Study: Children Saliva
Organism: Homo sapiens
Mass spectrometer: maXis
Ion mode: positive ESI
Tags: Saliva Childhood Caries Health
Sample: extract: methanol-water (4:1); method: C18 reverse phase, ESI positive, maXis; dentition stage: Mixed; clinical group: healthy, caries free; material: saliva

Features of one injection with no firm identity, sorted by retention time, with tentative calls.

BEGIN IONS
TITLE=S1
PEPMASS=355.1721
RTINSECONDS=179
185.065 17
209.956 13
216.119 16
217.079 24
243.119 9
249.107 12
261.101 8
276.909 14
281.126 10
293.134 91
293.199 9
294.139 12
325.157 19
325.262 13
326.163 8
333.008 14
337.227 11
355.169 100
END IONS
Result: Ion formula probably C12H24N6NaO5+. Another ion of the same compound would help confirm this. Confidence 0.69.
Annotated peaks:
185.065 C4H10N4NaO3+
217.079 C6H14N2NaO5+
249.107 C8H14N6NaO2+
281.126 C12H17N4O4+ (H7N2NaO lost)
325.157 C11H22N6NaO4+ (CH2O lost)
355.169 C12H24N6NaO5+ (precursor)

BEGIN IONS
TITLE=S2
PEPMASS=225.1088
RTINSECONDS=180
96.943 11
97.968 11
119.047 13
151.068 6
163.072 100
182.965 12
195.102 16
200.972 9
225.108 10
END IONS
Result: Ion formula probably C10H18NaO4+. A better scan would help confirm this. Confidence 0.89.
Annotated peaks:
119.047 C6H8NaO+
163.072 C8H12NaO2+ (C2H6O2 lost)
225.108 C10H18NaO4+ (precursor)

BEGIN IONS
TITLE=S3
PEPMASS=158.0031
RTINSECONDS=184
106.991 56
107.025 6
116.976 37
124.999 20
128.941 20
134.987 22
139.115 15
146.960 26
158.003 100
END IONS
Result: Likely inorganic or metal-containing ion. A better scan would help confirm this. Confidence 0.53.

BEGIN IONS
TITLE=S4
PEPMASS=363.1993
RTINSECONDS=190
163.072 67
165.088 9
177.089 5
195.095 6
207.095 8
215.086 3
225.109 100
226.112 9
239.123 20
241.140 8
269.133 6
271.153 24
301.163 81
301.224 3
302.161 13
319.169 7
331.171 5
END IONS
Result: [M+H]+ of C13H26N6O6; best candidate, uncertain: COCN(CO)c1nc(N(CO)COC)nc(N(COC)COC)n1. Confidence 0.51.
Ranked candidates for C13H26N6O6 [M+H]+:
COCN(CO)c1nc(N(CO)COC)nc(N(COC)COC)n1 0.51
COCN(COC)c1nc(N(CO)CO)nc(N(COC)COC)n1 0.08
something else 0.41
Annotated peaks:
165.088 C6H9N6+
177.089 C7H9N6+
225.109 C7H17N2O6+
239.123 C8H19N2O6+
331.171 C12H23N6O5+ (CH4O lost)

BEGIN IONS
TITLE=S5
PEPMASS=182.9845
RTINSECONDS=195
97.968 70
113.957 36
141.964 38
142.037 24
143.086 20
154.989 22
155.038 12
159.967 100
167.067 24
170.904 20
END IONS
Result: Probably not a sample metabolite as such: iron adduct ion, FeC5H7N2O2+. A better scan would help confirm this. Confidence 0.61.

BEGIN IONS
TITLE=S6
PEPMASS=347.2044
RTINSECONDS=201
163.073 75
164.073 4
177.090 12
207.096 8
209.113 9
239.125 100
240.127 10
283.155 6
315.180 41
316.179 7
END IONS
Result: [M+H]+ of C13H26N6O5; best candidate, uncertain: COCNc1nc(N(COC)COC)nc(N(COC)COC)n1. Class: Triazines. Confidence 0.68.
Ranked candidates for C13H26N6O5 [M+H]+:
COCNc1nc(N(COC)COC)nc(N(COC)COC)n1 0.68
something else 0.32
Annotated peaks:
163.073 C6H7N6+
209.113 C7H17N2O5+
239.125 C11H17N3O3+•

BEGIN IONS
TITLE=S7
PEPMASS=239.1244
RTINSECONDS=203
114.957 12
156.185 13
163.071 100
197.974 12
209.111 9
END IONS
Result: Ion formula probably C11H20NaO4+. A better scan would help confirm this. Some main peaks are unassigned, so the spectrum may be mixed.

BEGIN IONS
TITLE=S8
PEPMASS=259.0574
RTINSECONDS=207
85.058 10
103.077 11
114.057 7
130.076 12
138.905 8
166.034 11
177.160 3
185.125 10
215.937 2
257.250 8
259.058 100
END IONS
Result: Ion formula probably C12H12NaO5+. Another ion of the same compound would help confirm this.

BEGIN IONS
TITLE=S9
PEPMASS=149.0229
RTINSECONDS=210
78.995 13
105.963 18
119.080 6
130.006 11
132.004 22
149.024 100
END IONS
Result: Ion formula probably C8H5O3+. A better scan would help confirm this.

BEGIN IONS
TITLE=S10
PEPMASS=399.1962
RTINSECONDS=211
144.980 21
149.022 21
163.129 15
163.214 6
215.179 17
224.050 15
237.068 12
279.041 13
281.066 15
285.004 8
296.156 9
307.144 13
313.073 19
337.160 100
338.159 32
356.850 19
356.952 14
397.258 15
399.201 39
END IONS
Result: Composition C14H28N6NaO6+; not identified further. Another ion of the same compound would help confirm this.

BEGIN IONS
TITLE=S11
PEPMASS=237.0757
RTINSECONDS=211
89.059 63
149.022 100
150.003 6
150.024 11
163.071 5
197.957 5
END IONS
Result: Composition C12H13O5+; not identified further. A better scan would help confirm this.

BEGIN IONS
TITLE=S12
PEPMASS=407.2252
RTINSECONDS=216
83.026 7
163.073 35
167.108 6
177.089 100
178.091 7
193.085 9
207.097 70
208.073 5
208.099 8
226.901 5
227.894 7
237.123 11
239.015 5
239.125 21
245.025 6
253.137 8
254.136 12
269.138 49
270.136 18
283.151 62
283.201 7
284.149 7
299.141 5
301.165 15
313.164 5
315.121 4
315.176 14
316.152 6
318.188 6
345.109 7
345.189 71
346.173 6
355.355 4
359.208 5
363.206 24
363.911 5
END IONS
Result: C15H31N6O7+; most likely C15H30N6O7 as [M+H]+. No structure assigned. Confidence 0.72.
Ranked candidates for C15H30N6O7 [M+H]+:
COCOCN(COC)c1nc(N(CO)COC)nc(N(COC)COC)n1 0.49
something else 0.51
Annotated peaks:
163.073 C6H7N6+
193.085 C11H13O3+
237.123 C12H17N2O3+
239.125 C8H19N2O6+
283.151 C10H23N2O7+
301.165 C13H23N3O5+•
315.176 C12H23N6O4+ (C3H8O3 lost)
316.152 C13H22N3O6+ (C2H9N3O lost)
345.189 C13H25N6O5+ (C2H6O2 lost)
346.173 C13H24N5O6+ (C2H7NO lost)

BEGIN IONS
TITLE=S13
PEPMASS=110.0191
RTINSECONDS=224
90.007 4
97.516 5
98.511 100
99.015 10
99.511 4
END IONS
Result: Probably not a sample metabolite as such: magnesium adduct ion, MgC2H7O2Na+. A better scan would help confirm this. Confidence 0.79.

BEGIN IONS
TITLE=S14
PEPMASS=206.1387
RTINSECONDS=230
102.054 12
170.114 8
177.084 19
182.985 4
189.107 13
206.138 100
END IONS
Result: C9H20NO4+; most likely C9H19NO4 as [M+H]+. No structure assigned.

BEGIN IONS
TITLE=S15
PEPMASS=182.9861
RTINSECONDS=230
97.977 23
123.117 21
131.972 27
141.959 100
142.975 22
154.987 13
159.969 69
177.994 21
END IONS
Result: Likely inorganic or metal-containing ion. Confidence 0.80.

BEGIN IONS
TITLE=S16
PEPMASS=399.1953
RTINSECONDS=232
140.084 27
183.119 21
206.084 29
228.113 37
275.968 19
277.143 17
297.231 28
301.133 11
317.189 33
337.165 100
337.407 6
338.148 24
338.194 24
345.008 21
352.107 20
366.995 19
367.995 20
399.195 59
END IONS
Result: Ion formula probably C14H28N6NaO6+. Another ion of the same compound would help confirm this.
